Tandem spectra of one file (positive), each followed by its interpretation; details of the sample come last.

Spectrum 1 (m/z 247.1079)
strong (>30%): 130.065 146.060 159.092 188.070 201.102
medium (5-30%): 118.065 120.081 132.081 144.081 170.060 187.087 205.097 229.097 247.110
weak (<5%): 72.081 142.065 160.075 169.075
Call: [M+H]+ of C13H14N2O3, probably N-Acetyltryptophan, CC(=O)NC(Cc1c[nH]c2ccccc12)C(=O)O. Class: Carboxylic acids and derivatives. tR 5.6 min.
Chance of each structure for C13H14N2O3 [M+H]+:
- N-Acetyltryptophan, CC(=O)NC(Cc1c[nH]c2ccccc12)C(=O)O: 0.89
- something else: 0.11
Peak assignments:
- 247.110 precursor
- 229.097 C13H13N2O2+ loss of H2O
- 205.097 C11H13N2O2+ loss of C2H2O
- 201.102 C12H13N2O+ loss of CH2O2
- 188.070 C11H10NO2+ (piece *C(Cc1c[nH]c2ccccc12)C(=O)O)
- 187.087 C11H11N2O+ loss of C2H4O2
- 170.060 C11H8NO+ loss of C2H7NO2
- 159.092 C10H11N2+ tryptophan immonium
- 146.060 C9H8NO+ loss of C4H7NO2
- 144.081 C10H10N+ loss of C3H5NO3
- 132.081 C9H10N+ (piece *Cc1c[nH]c2ccccc12)
- 130.065 C9H8N+ indolylmethyl (quinolinium)
- 120.081 C8H10N+ loss of C5H5NO3
- 118.065 C8H8N+ (piece *c1c[nH]c2ccccc12)

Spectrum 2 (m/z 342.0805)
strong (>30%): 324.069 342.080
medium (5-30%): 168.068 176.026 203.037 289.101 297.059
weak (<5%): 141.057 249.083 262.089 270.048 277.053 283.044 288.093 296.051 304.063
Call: [M+H]+ of C18H13ClFN3O, probably alpha-Hydroxymidazolam, OCc1ncc2n1-c1ccc(Cl)cc1C(c1ccccc1F)=NC2. tR 5.6 min.

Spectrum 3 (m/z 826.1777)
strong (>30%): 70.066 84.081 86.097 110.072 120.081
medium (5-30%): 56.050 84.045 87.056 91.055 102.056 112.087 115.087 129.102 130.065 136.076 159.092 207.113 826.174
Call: Small ions: 159.092 C10H11N2+, 136.076 C8H10NO+, 130.065 C9H8N+, 129.102 C6H13N2O+, 120.081 C8H10N+, 115.087 C5H11N2O+, 112.087 C5H10N3+, 110.072 C5H8N3+, 102.056 C4H8NO2+, 91.055 C7H7+, 87.056 C3H7N2O+, 86.097 C5H12N+, 84.081 C5H10N+, 84.045 C4H6NO+, 70.066 C4H8N+. Possible markers: 159.092 (tryptophan immonium), 136.076 (tyrosine immonium), 120.081 (phenylalanine immonium). tR 5.6 min.

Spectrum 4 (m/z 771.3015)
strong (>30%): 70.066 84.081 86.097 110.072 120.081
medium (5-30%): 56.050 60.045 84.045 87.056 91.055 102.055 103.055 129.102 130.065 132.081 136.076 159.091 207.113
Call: Small ions: 136.076 C8H10NO+, 132.081 C9H10N+, 130.065 C9H8N+, 129.102 C6H13N2O+, 120.081 C8H10N+, 110.072 C5H8N3+, 103.055 C8H7+, 102.055 C4H8NO2+, 91.055 C7H7+, 87.056 C3H7N2O+, 86.097 C5H12N+, 84.081 C5H10N+, 84.045 C4H6NO+, 70.066 C4H8N+. Possible markers: 136.076 (tyrosine immonium), 120.081 (phenylalanine immonium), 110.072 (histidine immonium). tR 5.6 min.

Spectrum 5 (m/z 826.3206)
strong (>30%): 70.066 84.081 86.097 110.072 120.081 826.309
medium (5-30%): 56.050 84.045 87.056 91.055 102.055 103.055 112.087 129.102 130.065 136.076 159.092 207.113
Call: Small ions: 136.076 C8H10NO+, 130.065 C9H8N+, 129.102 C6H13N2O+, 120.081 C8H10N+, 112.087 C5H10N3+, 110.072 C5H8N3+, 103.055 C8H7+, 102.055 C4H8NO2+, 91.055 C7H7+, 87.056 C3H7N2O+, 86.097 C5H12N+, 84.081 C5H10N+, 84.045 C4H6NO+, 70.066 C4H8N+. Possible markers: 136.076 (tyrosine immonium), 120.081 (phenylalanine immonium), 110.072 (histidine immonium). tR 5.7 min.

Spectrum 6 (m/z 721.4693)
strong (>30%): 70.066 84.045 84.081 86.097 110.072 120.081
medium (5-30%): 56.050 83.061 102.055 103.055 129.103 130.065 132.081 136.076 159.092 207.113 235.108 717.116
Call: Small ions: 136.076 C8H10NO+, 132.081 C9H10N+, 130.065 C9H8N+, 129.103 C6H13N2O+, 120.081 C8H10N+, 110.072 C5H8N3+, 103.055 C8H7+, 102.055 C4H8NO2+, 86.097 C5H12N+, 84.081 C5H10N+, 84.045 C4H6NO+, 83.061 C4H7N2+, 70.066 C4H8N+. Possible markers: 136.076 (tyrosine immonium), 130.065 (indole methylene), 120.081 (phenylalanine immonium). tR 5.7 min.

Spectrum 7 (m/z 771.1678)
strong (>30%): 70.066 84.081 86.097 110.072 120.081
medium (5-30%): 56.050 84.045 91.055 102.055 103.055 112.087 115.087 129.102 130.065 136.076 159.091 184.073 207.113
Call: Small ions: 136.076 C8H10NO+, 129.102 C6H13N2O+, 120.081 C8H10N+, 115.087 C5H11N2O+, 112.087 C5H10N3+, 110.072 C5H8N3+, 103.055 C8H7+, 102.055 C4H8NO2+, 91.055 C7H7+, 86.097 C5H12N+, 84.081 C5H10N+, 84.045 C4H6NO+, 70.066 C4H8N+. Possible markers: 136.076 (tyrosine immonium), 120.081 (phenylalanine immonium), 110.072 (histidine immonium). tR 5.7 min.

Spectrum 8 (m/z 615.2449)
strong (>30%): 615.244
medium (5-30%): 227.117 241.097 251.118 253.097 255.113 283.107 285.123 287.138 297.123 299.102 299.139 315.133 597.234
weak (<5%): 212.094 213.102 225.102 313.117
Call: Ion formula probably C33H35N4O8+. tR 5.8 min.

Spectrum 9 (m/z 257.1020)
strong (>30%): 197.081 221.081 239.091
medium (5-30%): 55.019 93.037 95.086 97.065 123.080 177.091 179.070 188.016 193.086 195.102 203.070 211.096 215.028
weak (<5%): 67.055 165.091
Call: Likely formula C12H16O6 ([M+H]+, ion C12H17O6+). tR 5.8 min.
Peak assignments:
- 239.091 C12H15O5+ loss of H2O
- 221.081 C12H13O4+ loss of 2 H2O
- 203.070 C12H11O3+ loss of 3 H2O
- 197.081 C10H13O4+ loss of C2H4O2
- 195.102 C11H15O3+ loss of CH2O3
- 193.086 C11H13O3+ loss of CH2O2 + H2O
- 179.070 C10H11O3+ loss of C2H6O3
- 177.091 C11H13O2+ loss of CH4O4
- 165.091 C10H13O2+ loss of C2H4O4
- 123.080 C8H11O+ loss of C4H6O5
- 97.065 C6H9O+ loss of C6H8O5
- 95.086 C7H11+ loss of C5H6O6
- 67.055 C5H7+ loss of C7H10O6
- 55.019 C3H3O+

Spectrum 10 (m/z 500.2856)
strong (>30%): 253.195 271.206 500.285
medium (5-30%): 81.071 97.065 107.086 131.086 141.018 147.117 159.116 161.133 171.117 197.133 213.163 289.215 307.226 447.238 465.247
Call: [M+NH4]+ of C25H38O9; a weak lead is 11-beta-hydroxyandrosterone-3-glucuronide, CC12CC(O)C3C(CCC4CC(OC5OC(C(=O)O)C(O)C(O)C5O)CCC43C)C1CCC2=O or something close to it. Class: Steroids and steroid derivatives. tR 5.9 min.
Chance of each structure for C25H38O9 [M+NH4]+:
- 11-beta-hydroxyandrosterone-3-glucuronide, CC12CC(O)C3C(CCC4CC(OC5OC(C(=O)O)C(O)C(O)C5O)CCC43C)C1CCC2=O: 0.41
- CC12CCC3C(CCC4CC(OC5OC(C(=O)O)C(O)C(O)C5O)CC(O)C43C)C1CCC2=O: 0.07
- something else: 0.52
Peak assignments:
- 500.285 precursor
- 447.238 C25H35O7+ loss of 2 H2O + NH3
- 271.206 C19H27O+
- 213.163 C16H21+
- 197.133 C15H17+
- 171.117 C13H15+
- 161.133 C12H17+
- 159.116 C12H15+
- 147.117 C11H15+
- 141.018 C6H5O4+
- 131.086 C10H11+
- 107.086 C8H11+
- 97.065 C6H9O+
- 81.071 C6H9+

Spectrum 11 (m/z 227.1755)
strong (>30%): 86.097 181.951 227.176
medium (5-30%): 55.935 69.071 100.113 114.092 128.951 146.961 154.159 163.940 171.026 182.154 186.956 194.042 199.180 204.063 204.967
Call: Likely formula C12H22N2O2 ([M+H]+, ion C12H23N2O2+). Class: Carboxylic acids and derivatives. tR 5.9 min.
Chance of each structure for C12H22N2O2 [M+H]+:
- Cyclo(L-leucyl-leucyl), CC(C)CC1NC(=O)C(CC(C)C)NC1=O: 0.13
- cyclo(L-isoleucyl-isoleucyl), CCC(C)C1NC(=O)C(C(C)CC)NC1=O: 0.05
- Cyclo-(Leu-Ile), CCC(C)C1N=C(O)C(CC(C)C)N=C1O: 0.04
- something else: 0.78
Peak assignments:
- 227.176 precursor
- 199.180 C11H23N2O+ loss of CO
- 182.154 C11H20NO+ loss of CH3NO
- 154.159 C10H20N+ loss of C2H3NO2
- 114.092 C6H12NO+ loss of C6H11NO
- 100.113 C6H14N+ loss of C6H9NO2
- 86.097 C5H12N+ loss of C7H11NO2
- 69.071 C5H9+ loss of C7H14N2O2

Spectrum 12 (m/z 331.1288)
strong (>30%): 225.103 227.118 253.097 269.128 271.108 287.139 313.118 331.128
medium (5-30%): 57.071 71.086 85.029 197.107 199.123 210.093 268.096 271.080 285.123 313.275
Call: Likely formula C17H18N2O5 ([M+H]+, ion C17H19N2O5+). tR 5.9 min.

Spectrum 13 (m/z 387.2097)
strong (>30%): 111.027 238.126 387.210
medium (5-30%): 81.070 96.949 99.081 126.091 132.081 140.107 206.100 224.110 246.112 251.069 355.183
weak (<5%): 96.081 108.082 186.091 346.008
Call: Best structure, with high confidence: Sufentanil, CCC(=O)N(c1ccccc1)C1(COC)CCN(CCc2cccs2)CC1 (C22H30N2O2S, [M+H]+). tR 6.0 min.

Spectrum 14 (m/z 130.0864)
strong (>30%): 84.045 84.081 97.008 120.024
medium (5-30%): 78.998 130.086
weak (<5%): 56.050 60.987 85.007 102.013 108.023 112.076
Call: Composition C6H12NO2+; not identified further. Much of the strong signal is not assigned to this ion. tR 6.2 min.

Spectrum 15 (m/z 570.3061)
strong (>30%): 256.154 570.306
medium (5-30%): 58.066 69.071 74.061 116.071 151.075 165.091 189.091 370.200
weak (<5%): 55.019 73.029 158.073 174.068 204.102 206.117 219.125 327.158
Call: Composition C32H44NO8+; not identified further. Class: Isoquinolines and derivatives. tR 6.2 min.
Chance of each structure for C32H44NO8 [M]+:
- C=CC(=O)OCCCCCOC(=O)CC[N+]1(C)CCc2cc(OC)c(OC)cc2C1Cc1ccc(OC)c(OC)c1: 0.30
- C=CC(=O)OCCCCCOC(=O)CC[N+]1(C)Cc2cc(OC)c(OC)cc2C(Cc2ccc(OC)c(OC)c2)C1: 0.03
- something else: 0.67
Peak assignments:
- 570.306 precursor
- 204.102 C12H14NO2+
- 189.091 C12H13O2+
- 165.091 C10H13O2+
- 151.075 C9H11O2+
- 116.071 C5H10NO2+
- 74.061 C3H8NO+
- 69.071 C5H9+
- 58.066 C3H8N+
- 55.019 C3H3O+

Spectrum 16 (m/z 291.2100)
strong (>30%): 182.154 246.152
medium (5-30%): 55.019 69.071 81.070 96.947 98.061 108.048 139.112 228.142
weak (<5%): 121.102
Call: Ion formula probably C14H31N2O2S+. This ion alone may not settle the call. tR 6.3 min.
Peak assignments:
- 228.142 C12H22NOS+ loss of C2H9NO
- 182.154 C11H20NO+ loss of C3H11NOS
- 139.112 C9H15O+ loss of C5H16N2OS
- 121.102 C9H13+ loss of C5H18N2O2S
- 108.048 C3H10NOS+ loss of C11H21NO
- 98.061 C5H8NO+ loss of C9H23NOS
- 81.070 C6H9+
- 69.071 C5H9+
- 55.019 C3H3O+

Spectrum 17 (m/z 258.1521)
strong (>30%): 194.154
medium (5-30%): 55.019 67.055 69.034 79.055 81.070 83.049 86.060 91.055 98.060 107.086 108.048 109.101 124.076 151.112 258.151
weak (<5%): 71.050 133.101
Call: Likely formula C13H23NO2S ([M+H]+, ion C13H24NO2S+). tR 6.4 min.
Chance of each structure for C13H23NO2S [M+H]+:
- N-[2-(methylsulfinyl)ethyl]-2,4-decadienamide, CCCCCC=CC=CC(=O)NCC[S+](C)[O-]: 0.39
- something else: 0.61
Peak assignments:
- 258.151 precursor
- 194.154 C12H20NO+ loss of CH4OS
- 151.112 C10H15O+ loss of C3H9NOS
- 133.101 C10H13+ loss of C3H11NO2S
- 124.076 C7H10NO+ loss of C6H14OS
- 109.101 C8H13+ loss of C5H11NO2S
- 108.048 C3H10NOS+ loss of C10H14O
- 107.086 C8H11+ loss of C5H13NO2S
- 98.060 C5H8NO+ loss of C8H16OS
- 91.055 C7H7+ loss of C6H17NO2S
- 86.060 C4H8NO+ loss of C9H16OS
- 83.049 C5H7O+ loss of C8H17NOS
- 81.070 C6H9+ loss of C7H15NO2S
- 79.055 C6H7+ loss of C7H17NO2S
- 71.050 C4H7O+ loss of C9H17NOS
- 69.034 C4H5O+ loss of C9H19NOS
- 67.055 C5H7+ loss of C8H17NO2S
- 55.019 C3H3O+

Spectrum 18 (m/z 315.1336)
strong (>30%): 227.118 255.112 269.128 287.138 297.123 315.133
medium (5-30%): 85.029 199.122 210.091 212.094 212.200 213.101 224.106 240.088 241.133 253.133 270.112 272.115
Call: Composition C17H19N2O4+; not identified further. tR 6.4 min.

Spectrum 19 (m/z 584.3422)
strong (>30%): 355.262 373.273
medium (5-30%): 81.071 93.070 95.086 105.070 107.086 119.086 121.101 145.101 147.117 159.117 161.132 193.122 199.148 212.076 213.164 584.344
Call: Composition C30H50NO10+; not identified further. tR 6.4 min.

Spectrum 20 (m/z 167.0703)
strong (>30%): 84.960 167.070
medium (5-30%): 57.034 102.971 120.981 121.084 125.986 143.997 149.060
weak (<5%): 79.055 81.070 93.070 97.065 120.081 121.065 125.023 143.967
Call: Likely formula C9H10O3 ([M+H]+, ion C9H11O3+). Much of the strong signal is not assigned to this ion. tR 6.5 min.

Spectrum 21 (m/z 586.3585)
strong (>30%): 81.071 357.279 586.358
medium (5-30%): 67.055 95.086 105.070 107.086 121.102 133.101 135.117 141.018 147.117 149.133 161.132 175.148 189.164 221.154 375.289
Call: Composition C30H52NO10+; not identified further. Class: Steroids and steroid derivatives. tR 6.5 min.
Peak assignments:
- 586.358 precursor
- 221.154 C14H21O2+
- 189.164 C14H21+
- 175.148 C13H19+
- 161.132 C12H17+
- 149.133 C11H17+
- 147.117 C11H15+
- 141.018 C6H5O4+
- 135.117 C10H15+
- 133.101 C10H13+
- 121.102 C9H13+
- 107.086 C8H11+
- 105.070 C8H9+
- 95.086 C7H11+
- 81.071 C6H9+
- 67.055 C5H7+

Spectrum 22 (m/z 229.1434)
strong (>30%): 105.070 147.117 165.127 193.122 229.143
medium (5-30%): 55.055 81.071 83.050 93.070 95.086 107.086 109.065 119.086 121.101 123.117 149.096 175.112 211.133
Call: A weak lead: FA 12:2;O2, C12H20O4, [M+H]+. tR 6.6 min.
Peak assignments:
- 229.143 precursor
- 211.133 C12H19O3+ loss of H2O
- 193.122 C12H17O2+ loss of 2 H2O
- 175.112 C12H15O+ loss of 3 H2O
- 165.127 C11H17O+ loss of CH2O2 + H2O
- 149.096 C10H13O+ loss of C2H8O3
- 147.117 C11H15+ loss of CH6O4
- 123.117 C9H15+ loss of C3H6O4
- 121.101 C9H13+ loss of C3H8O4
- 119.086 C9H11+ loss of C3H10O4
- 109.065 C7H9O+ loss of C5H12O3
- 107.086 C8H11+ loss of C4H10O4
- 105.070 C8H9+ loss of C4H12O4
- 95.086 C7H11+ loss of C5H10O4
- 93.070 C7H9+ loss of C5H12O4
- 83.050 C5H7O+ loss of C7H14O3
- 81.071 C6H9+ loss of C6H12O4
- 55.055 C4H7+ loss of C8H14O4

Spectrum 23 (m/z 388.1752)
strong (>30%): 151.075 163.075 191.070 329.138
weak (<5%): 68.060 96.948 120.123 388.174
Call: Ion formula probably C21H26NO6+. tR 6.6 min.
Peak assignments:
- 388.174 precursor
- 191.070 C11H11O3+ loss of C10H15NO3
- 163.075 C10H11O2+
- 151.075 C9H11O2+

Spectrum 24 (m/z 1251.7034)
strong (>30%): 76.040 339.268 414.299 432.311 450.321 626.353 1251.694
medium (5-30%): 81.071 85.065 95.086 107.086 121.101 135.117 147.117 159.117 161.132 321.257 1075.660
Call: [2M+H]+ of C32H51NO11; a weak lead is Glycochenodeoxycholic acid 3-glucuronide, CC(CCC(=O)NCC(=O)O)C1CCC2C3C(O)CC4CC(OC5OC(C(=O)O)C(O)C(O)C5O)CCC4(C)C3CCC12C or something close to it. Class: Steroids and steroid derivatives. This ion alone may not settle the call. tR 6.6 min.
Peak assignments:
- 1251.694 precursor
- 1075.660 C59H95O17+ loss of C5H8N2O5
- 161.132 C12H17+
- 159.117 C12H15+
- 147.117 C11H15+
- 135.117 C10H15+
- 121.101 C9H13+
- 107.086 C8H11+
- 95.086 C7H11+
- 85.065 C5H9O+
- 81.071 C6H9+
- 76.040 C2H6NO2+

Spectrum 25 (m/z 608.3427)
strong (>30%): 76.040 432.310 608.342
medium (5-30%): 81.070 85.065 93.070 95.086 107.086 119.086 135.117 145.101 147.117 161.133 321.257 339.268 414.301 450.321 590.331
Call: Ion formula probably C32H50NO10+. tR 6.6 min.
Peak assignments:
- 608.342 precursor
- 414.301 C26H40NO3+ loss of C6H10O7
- 161.133 C12H17+
- 147.117 C11H15+
- 145.101 C11H13+
- 135.117 C10H15+
- 119.086 C9H11+
- 107.086 C8H11+
- 95.086 C7H11+
- 93.070 C7H9+
- 85.065 C5H9O+
- 81.070 C6H9+
- 76.040 C2H6NO2+

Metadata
Source: Homo sapiens
Study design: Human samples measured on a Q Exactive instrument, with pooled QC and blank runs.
Sample: method: Q Exactive
Dataset: data grenoble-08-06-2020-blabla
